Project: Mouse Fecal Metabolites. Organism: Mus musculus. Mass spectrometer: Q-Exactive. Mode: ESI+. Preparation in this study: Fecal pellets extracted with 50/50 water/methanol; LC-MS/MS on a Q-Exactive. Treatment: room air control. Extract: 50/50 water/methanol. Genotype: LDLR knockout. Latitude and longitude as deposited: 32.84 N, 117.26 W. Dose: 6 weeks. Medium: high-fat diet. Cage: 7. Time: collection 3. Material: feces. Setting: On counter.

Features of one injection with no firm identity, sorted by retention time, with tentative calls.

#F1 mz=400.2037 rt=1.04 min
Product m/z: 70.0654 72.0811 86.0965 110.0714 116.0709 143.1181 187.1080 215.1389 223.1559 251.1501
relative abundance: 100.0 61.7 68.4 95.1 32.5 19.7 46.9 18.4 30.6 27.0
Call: By mass alone: 116.0709 C5H10NO2+, 86.0965 C5H12N+, 72.0811 C4H10N+, 70.0654 C4H8N+. Possible markers: 86.0965 (leucine or isoleucine immonium), 70.0654 (proline immonium).

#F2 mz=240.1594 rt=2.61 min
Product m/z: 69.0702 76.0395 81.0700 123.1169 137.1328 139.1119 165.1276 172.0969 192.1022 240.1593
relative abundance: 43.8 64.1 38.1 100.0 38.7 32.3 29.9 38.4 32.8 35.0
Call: Likely formula C13H21NO3 ([M+H]+, ion C13H22NO3+). Class: Carboxylic acids and derivatives.
Candidates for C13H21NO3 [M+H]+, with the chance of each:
- CC(C)=CCCC(C)=CCC(=O)NCC(=O)O (in silico): 0.10
- C=C(C)C(CC=C(C)C)CC(=O)NCC(=O)O (in silico): 0.04
- none of these: 0.86

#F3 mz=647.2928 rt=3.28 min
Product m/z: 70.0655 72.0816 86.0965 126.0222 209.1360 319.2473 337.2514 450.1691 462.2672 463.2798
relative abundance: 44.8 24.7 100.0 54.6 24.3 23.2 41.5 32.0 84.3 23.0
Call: By mass alone: 86.0965 C5H12N+, 72.0816 C4H10N+, 70.0655 C4H8N+. Possible markers: 86.0965 (leucine or isoleucine immonium), 70.0655 (proline immonium).
